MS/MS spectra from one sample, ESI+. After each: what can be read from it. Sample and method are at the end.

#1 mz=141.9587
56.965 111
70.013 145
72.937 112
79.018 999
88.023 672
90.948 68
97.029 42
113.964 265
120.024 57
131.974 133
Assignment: Reads as inorganic or metal-containing ion. This scan alone may not settle the call. RT = 488 s

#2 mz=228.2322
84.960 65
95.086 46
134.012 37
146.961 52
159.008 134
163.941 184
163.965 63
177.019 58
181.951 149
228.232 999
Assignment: Reads as inorganic or metal-containing ion. This scan alone may not settle the call. RT = 490 s

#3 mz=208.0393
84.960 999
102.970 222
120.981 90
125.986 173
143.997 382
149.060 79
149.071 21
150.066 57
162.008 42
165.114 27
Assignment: Reads as calcium adduct ion (CaC7H10N3O2+). RT = 493 s

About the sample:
Instrument: Q Exactive
Method: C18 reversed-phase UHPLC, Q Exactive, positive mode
Run type: blank
Study: EMP 500 Metabolomics
Keywords: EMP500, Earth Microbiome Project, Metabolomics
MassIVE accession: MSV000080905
